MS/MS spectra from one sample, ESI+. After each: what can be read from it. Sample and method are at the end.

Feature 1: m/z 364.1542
69.0708	14	C5H9+
71.0866	32	C5H11+
73.0659	21	C4H9O+
95.0866	10	C7H11+
97.1019	17	C7H13+
100.1129	51	C6H14N+
101.0239	8	C4H5O3+
101.0605	20	C5H9O2+
105.0706	49	C8H9+
115.0758	60	C6H11O2+
117.0547	13	C5H9O3+
127.0393	9	C6H7O3+
129.0553	14	C6H9O3+
143.0708	51
145.0496	14	C6H9O4+
159.0654	100	C7H11O4+
160.0689	10
213.1272	9	C15H17O+ (loss of C7H5NO3)
237.1271	15	C17H17O+ (loss of C5H5NO3)
239.1067	18	C16H15O2+ (loss of C6H7NO2)
253.1231	11	C17H17O2+ (loss of C5H5NO2)
263.1067	8	C18H15O2+ (loss of C4H7NO2)
265.1223	12	C18H17O2+ (loss of C4H5NO2)
281.1162	16
318.1472	10
323.1468	9
336.1574	10
364.1539	17	C22H22NO4+ (precursor)
Annotation?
Ion formula C22H22NO4+; adduct and structure open. A better scan would help confirm this. Confidence 0.96. RT = 680 s

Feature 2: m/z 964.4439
185.1329	68	C14H17+
211.1118	27	C15H15O+
213.1275	57	C15H17O+
237.1277	41	C17H17O+
239.1071	38	C16H15O2+
241.1234	22	C16H17O2+
243.1387	19	C16H19O2+
245.1536	26	C16H21O2+
253.1232	21	C17H17O2+
263.1066	82	C18H15O2+
265.1225	100	C18H17O2+
266.1262	17
281.1172	26	C18H17O3+
290.1539	21	C20H20NO+
301.1492	21	C11H25O9+
318.1495	88	C21H20NO2+
319.1333	17	C21H19O3+
325.1454	19	C20H21O4+
328.1332	25	C22H18NO2+
336.1604	54	C21H22NO3+
346.1438	66	C22H20NO3+
364.1537	30	C22H22NO4+
378.1707	30	C23H24NO4+
489.2008	38	C25H31NO9+•
490.2033	26
491.1978	36
496.1945	39
497.2006	17
What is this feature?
Ion C50H66N3O16+, likely [2M+NH4]+ of C25H31NO8; structure open. Another ion of the same compound would help confirm this. Confidence 0.72. RT = 680 s

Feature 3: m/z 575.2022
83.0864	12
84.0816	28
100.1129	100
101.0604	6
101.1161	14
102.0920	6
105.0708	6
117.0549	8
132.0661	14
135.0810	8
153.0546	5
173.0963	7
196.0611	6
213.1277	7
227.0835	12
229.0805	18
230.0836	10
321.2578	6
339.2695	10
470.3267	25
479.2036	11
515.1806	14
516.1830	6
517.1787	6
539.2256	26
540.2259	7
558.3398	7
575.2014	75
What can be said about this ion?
Losses from the precursor: HCl to 539.2256. By mass alone: 135.0810 C9H11O+, 132.0661 C5H10NO3+, 117.0549 C5H9O3+, 105.0708 C8H9+, 102.0920 C5H12NO+, 101.0604 C5H9O2+, 100.1129 C6H14N+, 84.0816 C5H10N+, 83.0864 C6H11+. Often a marker: 84.0816 (lysine or pipecolate immonium); isomers are possible. Formula: undetermined. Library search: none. RT = 679 s

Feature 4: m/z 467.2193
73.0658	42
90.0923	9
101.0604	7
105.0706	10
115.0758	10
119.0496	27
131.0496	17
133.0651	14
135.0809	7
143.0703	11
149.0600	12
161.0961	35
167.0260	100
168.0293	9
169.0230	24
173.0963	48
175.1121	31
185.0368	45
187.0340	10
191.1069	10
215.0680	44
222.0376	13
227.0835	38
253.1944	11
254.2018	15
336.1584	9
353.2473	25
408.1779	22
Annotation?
By mass alone: 135.0809 C9H11O+, 115.0758 C6H11O2+, 105.0706 C8H9+, 101.0604 C5H9O2+, 90.0923 C4H12NO+. Formula: undetermined. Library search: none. RT = 683 s

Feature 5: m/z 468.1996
73.0659	28	C4H9O+
105.0706	36	C8H9+
109.0290	42	C6H5O2+
109.0654	24	C7H9O+
115.0758	27	C6H11O2+
135.0808	16	C9H11O+
143.0704	19
153.0552	19	C8H9O3+
161.0962	16	C11H13O+
162.0162	30	C6H5NNaO3+
164.0835	17	C10H12O2+•
167.0260	100
169.0231	41
173.0965	24	C12H13O+
177.0916	21	C11H13O2+
185.0368	57
187.0338	17
215.0679	28	C11H12NaO3+
222.0375	60	C8H9NNaO5+
227.0837	41
229.0807	17
311.1622	21	C18H24NaO3+ (loss of C6H7NO4)
336.1579	38	C19H23NNaO3+ (loss of C5H8O4)
337.1379	17
353.2474	18
408.1784	67	C22H27NNaO5+ (loss of C2H4O2)
409.1822	21
468.1989	53	C24H31NNaO7+ (precursor)
Annotation?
Best ion formula, uncertain: C24H31NNaO7+. Confidence 0.56. RT = 681 s

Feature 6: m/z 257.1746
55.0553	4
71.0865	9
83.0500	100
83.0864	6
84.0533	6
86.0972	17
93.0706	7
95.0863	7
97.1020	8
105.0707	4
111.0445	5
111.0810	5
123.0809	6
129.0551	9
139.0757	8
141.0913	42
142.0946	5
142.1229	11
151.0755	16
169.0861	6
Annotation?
By mass alone: 141.0913 C8H13O2+, 129.0551 C6H9O3+, 123.0809 C8H11O+, 111.0810 C7H11O+, 97.1020 C7H13+, 95.0863 C7H11+, 93.0706 C7H9+, 86.0972 C5H12N+, 83.0864 C6H11+, 83.0500 C5H7O+, 71.0865 C5H11+. Often a marker: 86.0972 (leucine or isoleucine immonium); isomers are possible. Formula: undetermined. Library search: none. RT = 683 s

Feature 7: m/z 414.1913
76.0403	17	C2H6NO2+
105.0705	17	C8H9+
107.0497	28	C7H7O+
115.0757	9	C6H11O2+
121.1017	9	C9H13+
126.0554	13	C6H8NO2+
143.0705	8
151.0392	22	C8H7O3+
152.0341	9	C7H6NO3+
154.0501	28	C7H8NO3+
159.1170	100	C12H15+
160.1202	15
185.1329	42	C14H17+
187.1121	22	C13H15O+
193.0862	9	C11H13O3+
196.0608	70	C9H10NO4+
201.1639	11	C15H21+
207.1018	26	C12H15O3+
211.1124	14	C15H15O+
213.1277	22	C15H17O+
215.1797	9	C16H23+ (loss of C7H5NO6)
239.1066	20	C16H15O2+ (loss of C7H13NO4)
245.1543	19	C16H21O2+ (loss of C7H7NO4)
318.1478	9
321.2581	10
336.1591	11	C21H22NO3+ (loss of C2H6O3)
339.2684	15
355.2628	9
Identity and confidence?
Ion C23H28NO6+, likely [M+H]+ of C23H27NO6; structure open. Confidence 0.83. RT = 679 s

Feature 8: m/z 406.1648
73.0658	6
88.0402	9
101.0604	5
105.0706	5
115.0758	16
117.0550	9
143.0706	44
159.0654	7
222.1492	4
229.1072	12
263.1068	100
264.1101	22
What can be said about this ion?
Ranked ion formulas (unconfirmed): C24H24NO5+ 0.78. Top candidate: [M+H]+ of C24H23NO5. Under C24H24NO5+: fragment formulas: 263.1068 C18H15O2+, 229.1072 C11H17O5+, 159.0654 C7H11O4+, 117.0550 C5H9O3+, 115.0758 C6H11O2+, 105.0706 C8H9+, 101.0604 C5H9O2+, 88.0402 C3H6NO2+, 73.0658 C4H9O+. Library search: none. RT = 680 s

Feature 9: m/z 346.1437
55.0554	14	C4H7+
60.0455	11	C2H6NO+
69.0709	9	C5H9+
71.0501	8	C4H7O+
71.0867	8	C5H11+
73.0658	17	C4H9O+
83.0864	18	C6H11+
86.0608	15	C4H8NO+
88.0765	9	C4H10NO+
89.0607	9
97.1020	66
101.0240	34	C4H5O3+
101.0605	18	C5H9O2+
105.0705	10	C8H9+
115.0758	61	C6H11O2+
129.0552	59	C6H9O3+
143.0707	100
143.1072	7
171.1017	33
263.1067	73	C18H15O2+ (loss of C4H5NO)
264.1099	15
265.1219	10	C18H17O2+ (loss of C4H3NO)
290.1544	9	C20H20NO+ (loss of C2O2)
303.1249	8
318.1491	37	C21H20NO2+ (loss of CO)
319.1546	8
331.1197	14	C21H17NO3+•
346.1443	18	C22H20NO3+ (precursor)
Which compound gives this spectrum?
Best ion formula, uncertain: C22H20NO3+. Another ion of the same compound would help confirm this. Confidence 0.77. RT = 681 s

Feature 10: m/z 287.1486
67.0552	6	C5H7+
71.0865	24	C5H11+
83.0500	16	C5H7O+
87.0448	6	C4H7O2+
101.0604	8	C5H9O2+ (loss of C9H14O4)
105.0705	4	C8H9+ (loss of C6H14O6)
109.0290	7	C6H5O2+ (loss of C8H18O4)
111.0445	60	C6H7O2+ (loss of C8H16O4)
112.0478	5
129.0551	100	C6H9O3+ (loss of C8H14O3)
130.0584	7
135.0808	5	C9H11O+ (loss of C5H12O5)
139.0757	40	C8H11O2+ (loss of C6H12O4)
171.0653	12	C8H11O4+ (loss of C6H12O2)
181.0862	20	C10H13O3+ (loss of C4H10O3)
209.0813	4	C11H13O4+ (loss of C3H10O2)
225.0910	12
Identity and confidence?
Ion C14H23O6+, likely [M+H]+ of C14H22O6; structure open. Confidence 0.86. RT = 682 s

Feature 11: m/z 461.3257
73.0658	64	C4H9O+
81.0707	14	C6H9+
91.0551	64	C7H7+
95.0863	15	C7H11+
100.1130	19
101.0605	45	C5H9O2+
105.0342	15	C7H5O+
105.0705	96	C8H9+
107.0498	46	C7H7O+
115.0759	31	C6H11O2+
117.0550	59	C5H9O3+
135.0446	56	C8H7O2+
143.0707	54
159.0653	13	C7H11O4+
193.1014	22	C15H13+
196.0611	28
227.1435	15	C16H19O+
235.0965	35	C13H15O4+
245.1535	12	C16H21O2+
255.1381	24
283.1335	21
317.2272	15
335.2375	53
336.2404	19
353.2476	100
354.2499	29
355.2629	22	C24H35O2+ (loss of C4H10O3)
371.2583	26	C24H35O3+ (loss of C4H10O2)
Annotation?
Best ion formula, uncertain: C28H45O5+. Confidence 0.59. RT = 682 s

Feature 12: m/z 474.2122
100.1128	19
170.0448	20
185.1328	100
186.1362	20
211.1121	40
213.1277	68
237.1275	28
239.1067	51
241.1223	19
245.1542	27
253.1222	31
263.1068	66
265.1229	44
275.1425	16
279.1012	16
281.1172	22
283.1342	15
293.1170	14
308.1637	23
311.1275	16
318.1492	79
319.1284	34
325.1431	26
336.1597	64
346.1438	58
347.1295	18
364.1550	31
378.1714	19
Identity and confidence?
Reads as calcium adduct ion (CaC16H39N4O7Cl+). Confidence 0.51. RT = 682 s

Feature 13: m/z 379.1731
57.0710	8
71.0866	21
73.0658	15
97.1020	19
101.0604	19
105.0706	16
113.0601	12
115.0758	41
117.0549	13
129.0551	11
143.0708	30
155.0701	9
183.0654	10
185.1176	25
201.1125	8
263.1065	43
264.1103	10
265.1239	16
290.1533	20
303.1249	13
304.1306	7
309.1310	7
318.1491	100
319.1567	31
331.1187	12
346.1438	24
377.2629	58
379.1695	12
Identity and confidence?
Best ion formula, uncertain: C23H24NO4+. What was isolated is the M+1 isotope of that ion. Confidence 0.69. RT = 681 s

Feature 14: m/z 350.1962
57.0710	8	C4H9+
71.0865	4	C5H11+
73.0658	7	C4H9O+
83.0863	5	C6H11+
97.1021	14	C7H13+
101.0240	13	C4H5O3+
101.0606	6	C5H9O2+
105.0705	22	C8H9+
115.0758	100	C6H11O2+
116.0791	8
117.0550	12	C5H9O3+
129.0550	13	C6H9O3+
134.0969	92	C9H12N+
135.1003	9
143.0706	27
144.0741	5
171.1016	8	C9H15O3+ (loss of C10H13NO2)
208.1335	85	C12H18NO2+ (loss of C7H10O3)
209.1369	12
What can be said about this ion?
Best ion formula, uncertain: C19H28NO5+. Confidence 0.56. RT = 683 s

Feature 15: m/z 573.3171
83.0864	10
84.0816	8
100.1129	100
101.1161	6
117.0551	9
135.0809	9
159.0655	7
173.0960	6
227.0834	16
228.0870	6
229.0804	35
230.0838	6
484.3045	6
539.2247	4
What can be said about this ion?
By mass alone: 135.0809 C9H11O+, 117.0551 C5H9O3+, 100.1129 C6H14N+, 84.0816 C5H10N+, 83.0864 C6H11+. Formula: undetermined. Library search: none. RT = 680 s

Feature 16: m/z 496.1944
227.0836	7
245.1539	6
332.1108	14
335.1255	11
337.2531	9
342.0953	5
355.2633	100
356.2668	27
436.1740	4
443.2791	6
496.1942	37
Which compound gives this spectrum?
Ion formula C25H31NNaO8+; adduct and structure open. A better scan would help confirm this. Some main peaks are unassigned, so the spectrum may be mixed. RT = 679 s

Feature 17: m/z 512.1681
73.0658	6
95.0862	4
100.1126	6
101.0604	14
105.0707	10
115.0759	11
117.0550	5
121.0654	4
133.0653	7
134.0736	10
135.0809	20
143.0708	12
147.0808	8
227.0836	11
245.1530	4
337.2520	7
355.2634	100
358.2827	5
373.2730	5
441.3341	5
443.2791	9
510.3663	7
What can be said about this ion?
Best ion formula, uncertain: C25H31KNO8+. Another ion of the same compound would help confirm this. Some main peaks are unassigned, so the spectrum may be mixed. RT = 681 s

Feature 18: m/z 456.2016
183.1173	13	C14H15+
185.1328	43	C14H17+
211.1116	18	C15H15O+
213.1278	21	C15H17O+
237.1274	42	C17H17O+
239.1066	24	C16H15O2+
241.1228	10	C16H17O2+
243.1380	16	C16H19O2+
245.1541	13	C16H21O2+
253.1227	20	C17H17O2+
263.1066	63	C18H15O2+ (loss of C7H15NO5)
264.1109	14
265.1223	100	C18H17O2+ (loss of C7H13NO5)
266.1260	20
267.1384	15	C18H19O2+ (loss of C7H11NO5)
281.1179	20	C18H17O3+ (loss of C7H13NO4)
290.1543	11	C20H20NO+ (loss of C5H10O6)
301.1484	12	C21H19NO+•
313.1437	19	C19H21O4+ (loss of C6H9NO3)
318.1491	37	C21H20NO2+ (loss of C4H10O5)
328.1326	10	C22H18NO2+ (loss of C3H12O5)
336.1598	24	C21H22NO3+ (loss of C4H8O4)
346.1439	18	C22H20NO3+ (loss of C3H10O4)
355.2633	31
356.2663	17
364.1536	13	C22H22NO4+ (loss of C3H8O3)
378.1697	19	C23H24NO4+ (loss of C2H6O3)
396.1800	11	C23H26NO5+ (loss of C2H4O2)
What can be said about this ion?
Ion C25H30NO7+, likely [M+H]+ of C25H29NO7; structure open. Confidence 0.81. RT = 683 s

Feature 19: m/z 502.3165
67.0553	23	C5H7+
76.0403	40	C2H6NO2+
81.0708	30	C6H9+
93.0707	21	C7H9+
95.0864	26	C7H11+
100.1129	24	C6H14N+
105.0706	31	C8H9+
107.0862	21	C8H11+
115.0759	18	C6H11O2+
119.0861	28	C9H11+
121.1016	27	C9H13+
129.0552	24	C6H9O3+
133.1016	21	C10H13+
135.1176	18	C10H15+
147.1172	21	C11H15+
157.0498	28	C7H9O4+
158.0814	22	C7H12NO3+
185.1330	29	C14H17+
201.1644	20	C15H21+
203.1801	21	C15H23+
215.1799	21	C16H23+
258.0969	31	C11H16NO6+
321.2586	30	C24H33+ (loss of C5H11NO6)
339.2681	51	C24H35O+ (loss of C5H9NO5)
361.2740	39	C23H37O3+ (loss of C6H7NO3)
413.2663	100
414.3003	35	C26H40NO3+ (loss of C3H4O3)
443.2763	39
Annotation?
Best ion formula, uncertain: C29H44NO6+. Another ion of the same compound would help confirm this. Confidence 0.78. RT = 679 s

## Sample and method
Organism or sample type: Fusarium fujikuroi
Mass spectrometer: Q Exactive
Treatment: unconditioned medium control
Material: culture extract
Medium: high-nitrogen ICI medium (60 mM NH4NO3)
Title: Fusarium
